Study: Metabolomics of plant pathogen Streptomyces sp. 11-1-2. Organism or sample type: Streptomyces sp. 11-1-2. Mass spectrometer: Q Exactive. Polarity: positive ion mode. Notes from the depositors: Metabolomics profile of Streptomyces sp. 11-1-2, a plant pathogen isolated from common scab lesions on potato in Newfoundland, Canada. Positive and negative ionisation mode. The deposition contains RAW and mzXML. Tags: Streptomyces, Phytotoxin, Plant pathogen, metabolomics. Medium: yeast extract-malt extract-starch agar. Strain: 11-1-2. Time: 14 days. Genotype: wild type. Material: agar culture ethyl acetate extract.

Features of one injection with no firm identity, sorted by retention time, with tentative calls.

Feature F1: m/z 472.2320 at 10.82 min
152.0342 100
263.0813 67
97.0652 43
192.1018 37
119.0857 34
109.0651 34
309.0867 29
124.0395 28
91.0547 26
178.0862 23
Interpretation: Small ions: 152.0342 C7H6NO3+, 124.0395 C6H6NO2+, 119.0857 C9H11+, 109.0651 C7H9O+, 97.0652 C6H9O+. No formula scored well. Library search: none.

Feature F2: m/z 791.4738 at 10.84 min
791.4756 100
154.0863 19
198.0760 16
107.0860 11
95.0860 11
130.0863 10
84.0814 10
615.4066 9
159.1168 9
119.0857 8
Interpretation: Small ions: 159.1168 C12H15+, 154.0863 C8H12NO2+, 130.0863 C6H12NO2+, 107.0860 C8H11+, 95.0860 C7H11+. No formula scored well. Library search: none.

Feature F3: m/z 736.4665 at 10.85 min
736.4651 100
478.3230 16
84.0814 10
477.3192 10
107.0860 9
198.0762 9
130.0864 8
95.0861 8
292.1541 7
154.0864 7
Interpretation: Small ions: 154.0864 C8H12NO2+, 130.0864 C6H12NO2+, 107.0860 C8H11+, 95.0861 C7H11+, 84.0814 C5H10N+. Possible markers: 84.0814 (lysine or pipecolate immonium). No formula scored well. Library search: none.

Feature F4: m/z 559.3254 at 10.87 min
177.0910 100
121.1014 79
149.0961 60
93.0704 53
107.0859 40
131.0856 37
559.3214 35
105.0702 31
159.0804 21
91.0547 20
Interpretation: Best ion formula, uncertain: C30H48NaO8+. This scan alone may not settle the call. Estimated probability 0.72.

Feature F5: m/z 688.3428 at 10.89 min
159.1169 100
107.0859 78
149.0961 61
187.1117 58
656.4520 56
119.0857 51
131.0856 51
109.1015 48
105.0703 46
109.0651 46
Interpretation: Small ions: 159.1169 C12H15+, 149.0961 C10H13O+, 131.0856 C10H11+, 119.0857 C9H11+, 107.0859 C8H11+. No formula scored well. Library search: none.

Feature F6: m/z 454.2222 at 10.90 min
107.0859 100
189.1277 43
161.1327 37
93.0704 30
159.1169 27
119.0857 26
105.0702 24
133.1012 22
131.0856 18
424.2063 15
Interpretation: Best ion formula, uncertain: C26H32NO6+. This scan alone may not settle the call. Estimated probability 0.89.

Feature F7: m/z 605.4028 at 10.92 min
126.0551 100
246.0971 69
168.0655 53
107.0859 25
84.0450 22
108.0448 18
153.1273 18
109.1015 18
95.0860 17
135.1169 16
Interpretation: Best ion formula, uncertain: C35H57O8+. This scan alone may not settle the call. Much of the strong signal is not assigned to this ion.

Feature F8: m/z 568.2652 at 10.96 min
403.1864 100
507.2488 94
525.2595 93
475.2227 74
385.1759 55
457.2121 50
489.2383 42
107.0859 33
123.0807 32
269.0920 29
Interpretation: Mass differences fit HNCO to 525.2595. Best ion formula, uncertain: C30H38N3O8+. Estimated probability 0.78.

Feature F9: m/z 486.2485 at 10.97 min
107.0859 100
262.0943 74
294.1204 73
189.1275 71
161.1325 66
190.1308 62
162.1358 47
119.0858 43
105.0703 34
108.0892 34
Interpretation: Small ions: 161.1325 C12H17+, 119.0858 C9H11+, 107.0859 C8H11+, 105.0703 C8H9+. No formula scored well. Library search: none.

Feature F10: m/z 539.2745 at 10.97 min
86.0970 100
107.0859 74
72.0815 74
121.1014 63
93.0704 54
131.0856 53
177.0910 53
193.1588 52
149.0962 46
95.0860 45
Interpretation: Small ions: 131.0856 C10H11+, 121.1014 C9H13+, 107.0859 C8H11+, 93.0704 C7H9+, 86.0970 C5H12N+. Possible markers: 86.0970 (leucine or isoleucine immonium). No formula scored well. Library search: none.

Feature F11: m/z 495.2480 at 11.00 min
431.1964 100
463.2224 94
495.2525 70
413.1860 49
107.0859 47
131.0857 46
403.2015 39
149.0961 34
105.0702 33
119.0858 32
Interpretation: Mass differences fit CH4O to 463.2224. Small ions: 149.0961 C10H13O+, 131.0857 C10H11+, 119.0858 C9H11+, 107.0859 C8H11+, 105.0702 C8H9+. Tentative formulas, best first: C24H41NaO7P+ (100% of fragment height). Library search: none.

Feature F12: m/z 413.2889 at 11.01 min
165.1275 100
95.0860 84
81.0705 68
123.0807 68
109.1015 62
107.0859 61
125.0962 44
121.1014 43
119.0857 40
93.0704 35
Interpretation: Best ion formula, uncertain: C23H41O6+. Estimated probability 0.58.

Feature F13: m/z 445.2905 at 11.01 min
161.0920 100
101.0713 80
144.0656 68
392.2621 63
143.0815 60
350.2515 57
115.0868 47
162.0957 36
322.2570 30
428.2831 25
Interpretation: Small ions: 161.0920 C6H13N2O3+, 144.0656 C6H10NO3+, 143.0815 C6H11N2O2+, 115.0868 C5H11N2O+, 101.0713 C4H9N2O+. Tentative formulas, best first: C22H41N2O7+ (43% of fragment height). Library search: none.

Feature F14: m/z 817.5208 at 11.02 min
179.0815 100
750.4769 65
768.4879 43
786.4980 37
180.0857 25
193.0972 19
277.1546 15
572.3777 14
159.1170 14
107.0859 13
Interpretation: Small ions: 159.1170 C12H15+, 107.0859 C8H11+. No formula scored well. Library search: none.

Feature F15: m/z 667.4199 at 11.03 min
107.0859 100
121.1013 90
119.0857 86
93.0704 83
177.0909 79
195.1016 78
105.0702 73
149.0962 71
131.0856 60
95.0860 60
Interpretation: Small ions: 121.1013 C9H13+, 119.0857 C9H11+, 107.0859 C8H11+, 105.0702 C8H9+, 93.0704 C7H9+. Tentative formulas, best first: C40H59O8+ (91% of fragment height). If right, neutral C40H58O8, [M+H]+. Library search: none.

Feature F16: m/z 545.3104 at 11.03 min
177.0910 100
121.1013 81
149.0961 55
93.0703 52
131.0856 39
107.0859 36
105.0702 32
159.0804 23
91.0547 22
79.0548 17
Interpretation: Best ion formula, uncertain: C31H45O8+. Estimated probability 0.65.

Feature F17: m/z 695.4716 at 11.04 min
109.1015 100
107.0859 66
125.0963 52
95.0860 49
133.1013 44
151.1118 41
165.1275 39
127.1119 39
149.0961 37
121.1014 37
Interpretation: Best ion formula, uncertain: C39H67O10+. Estimated probability 0.79.
Chance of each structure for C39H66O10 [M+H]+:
  CC1CC(C)C(O)(CO)OC1C1CC(C)C(C2(C)CCC(C3(C)CC(C)C4(OC(CC5CCC(C)C(C(C)C(=O)O)O5)CCC4C)O3)O2)O1 5%
  COC1CC(CC2CCC(C)C(C(C)C(=O)O)O2)OC2(OC(C)(C3CCC(C)(C4OC(C5OC(O)C(C)CC5C)CC4C)O3)CC2C)C1C 5%
  CC(=CC(C)C(=O)O)CCC(O)CC1CC(O)C(C)C2(O1)OC(C)(C1CCC(C)(C3OC(C4OC(CO)C(C)CC4C)CC3C)O1)CC2C 4%
  other 86%

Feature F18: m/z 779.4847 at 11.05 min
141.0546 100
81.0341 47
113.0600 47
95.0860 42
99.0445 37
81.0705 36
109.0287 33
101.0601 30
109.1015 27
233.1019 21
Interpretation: Small ions: 141.0546 C7H9O3+, 113.0600 C6H9O2+, 99.0445 C5H7O2+, 95.0860 C7H11+, 81.0341 C5H5O+. No formula scored well. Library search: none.

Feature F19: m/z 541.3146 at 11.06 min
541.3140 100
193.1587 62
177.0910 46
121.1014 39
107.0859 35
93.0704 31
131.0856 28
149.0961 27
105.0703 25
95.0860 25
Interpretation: Best ion formula, uncertain: C32H45O7+. Estimated probability 0.86.

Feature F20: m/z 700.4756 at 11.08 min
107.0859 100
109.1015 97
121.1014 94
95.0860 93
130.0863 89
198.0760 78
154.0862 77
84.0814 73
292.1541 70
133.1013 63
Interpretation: Small ions: 130.0863 C6H12NO2+, 121.1014 C9H13+, 109.1015 C8H13+, 107.0859 C8H11+, 95.0860 C7H11+. Tentative formulas, best first: C39H67NNaO8+ (96% of fragment height). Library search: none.

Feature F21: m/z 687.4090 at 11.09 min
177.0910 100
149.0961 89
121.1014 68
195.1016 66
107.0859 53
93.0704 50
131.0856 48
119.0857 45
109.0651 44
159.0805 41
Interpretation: Small ions: 149.0961 C10H13O+, 131.0856 C10H11+, 121.1014 C9H13+, 107.0859 C8H11+, 93.0704 C7H9+. Tentative formulas, best first: C39H59O10+ (100% of fragment height); C32H64O13P+ (100% of fragment height). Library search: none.

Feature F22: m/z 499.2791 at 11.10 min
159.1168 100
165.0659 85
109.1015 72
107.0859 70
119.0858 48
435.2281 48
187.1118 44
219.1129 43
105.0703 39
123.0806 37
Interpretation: Small ions: 159.1168 C12H15+, 119.0858 C9H11+, 109.1015 C8H13+, 107.0859 C8H11+, 105.0703 C8H9+. No formula scored well. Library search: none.

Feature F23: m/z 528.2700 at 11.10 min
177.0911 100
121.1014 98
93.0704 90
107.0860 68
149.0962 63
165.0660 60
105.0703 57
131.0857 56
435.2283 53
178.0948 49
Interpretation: Small ions: 149.0962 C10H13O+, 121.1014 C9H13+, 107.0860 C8H11+, 105.0703 C8H9+, 93.0704 C7H9+. Tentative formulas, best first: C28H38N3O7+ (88% of fragment height). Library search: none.

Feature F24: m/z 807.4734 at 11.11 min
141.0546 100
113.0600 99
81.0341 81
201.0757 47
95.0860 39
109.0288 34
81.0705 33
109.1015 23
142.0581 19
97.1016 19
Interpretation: Small ions: 141.0546 C7H9O3+, 113.0600 C6H9O2+, 109.0288 C6H5O2+, 95.0860 C7H11+, 81.0341 C5H5O+. No formula scored well. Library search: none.

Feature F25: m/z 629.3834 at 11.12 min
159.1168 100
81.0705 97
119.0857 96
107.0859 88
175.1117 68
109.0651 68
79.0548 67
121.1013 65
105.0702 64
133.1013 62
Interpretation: Best ion formula, uncertain: C40H53O6+. The call may need more than this one scan. Estimated probability 0.58.

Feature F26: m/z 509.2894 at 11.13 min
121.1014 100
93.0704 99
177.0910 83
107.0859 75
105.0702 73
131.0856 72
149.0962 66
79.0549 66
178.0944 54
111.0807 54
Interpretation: Best ion formula, uncertain: C31H41O6+. This ion alone may not settle the call. Estimated probability 0.76.

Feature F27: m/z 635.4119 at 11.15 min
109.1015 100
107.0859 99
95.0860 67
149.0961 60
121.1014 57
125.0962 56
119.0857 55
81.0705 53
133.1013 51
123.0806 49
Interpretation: Small ions: 149.0961 C10H13O+, 121.1014 C9H13+, 109.1015 C8H13+, 107.0859 C8H11+, 95.0860 C7H11+. Tentative formulas, best first: C31H59N2O11+ (100% of fragment height). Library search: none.

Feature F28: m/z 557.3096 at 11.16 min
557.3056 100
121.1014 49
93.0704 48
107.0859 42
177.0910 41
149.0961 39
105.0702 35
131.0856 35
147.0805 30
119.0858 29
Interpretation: Small ions: 149.0961 C10H13O+, 121.1014 C9H13+, 107.0859 C8H11+, 105.0702 C8H9+, 93.0704 C7H9+. Tentative formulas, best first: C32H45O8+ (100% of fragment height). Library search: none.

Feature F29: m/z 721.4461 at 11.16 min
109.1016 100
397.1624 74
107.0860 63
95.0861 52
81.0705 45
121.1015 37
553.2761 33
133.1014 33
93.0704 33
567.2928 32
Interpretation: Small ions: 133.1014 C10H13+, 121.1015 C9H13+, 109.1016 C8H13+, 107.0860 C8H11+, 95.0861 C7H11+. No formula scored well. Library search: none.

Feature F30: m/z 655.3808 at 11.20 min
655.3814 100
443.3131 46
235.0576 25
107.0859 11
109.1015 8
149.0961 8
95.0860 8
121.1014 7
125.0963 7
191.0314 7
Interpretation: Small ions: 149.0961 C10H13O+, 121.1014 C9H13+, 109.1015 C8H13+, 107.0859 C8H11+, 95.0860 C7H11+. Tentative formulas, best first: C36H56NaO9+ (100% of fragment height). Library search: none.

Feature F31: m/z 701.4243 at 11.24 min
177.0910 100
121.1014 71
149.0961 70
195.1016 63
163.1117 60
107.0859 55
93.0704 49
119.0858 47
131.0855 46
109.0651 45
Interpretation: Small ions: 163.1117 C11H15O+, 149.0961 C10H13O+, 121.1014 C9H13+, 107.0859 C8H11+, 93.0704 C7H9+. No formula scored well. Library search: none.

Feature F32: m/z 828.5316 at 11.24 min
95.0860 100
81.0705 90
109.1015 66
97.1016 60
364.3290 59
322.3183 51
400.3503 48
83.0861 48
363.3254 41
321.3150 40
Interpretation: Small ions: 109.1015 C8H13+, 97.1016 C7H13+, 95.0860 C7H11+, 83.0861 C6H11+, 81.0705 C6H9+. No formula scored well. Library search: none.

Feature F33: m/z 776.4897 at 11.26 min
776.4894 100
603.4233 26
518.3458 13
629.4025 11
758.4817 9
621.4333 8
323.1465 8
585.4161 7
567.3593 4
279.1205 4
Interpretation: Mass differences fit H2O to 758.4817. No formula scored well. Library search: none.

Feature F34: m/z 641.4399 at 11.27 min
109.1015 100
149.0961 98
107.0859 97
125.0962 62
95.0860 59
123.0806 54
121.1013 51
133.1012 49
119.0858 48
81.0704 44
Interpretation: Small ions: 149.0961 C10H13O+, 125.0962 C8H13O+, 109.1015 C8H13+, 107.0859 C8H11+, 95.0860 C7H11+. Tentative formulas, best first: C39H61O7+ (100% of fragment height). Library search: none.
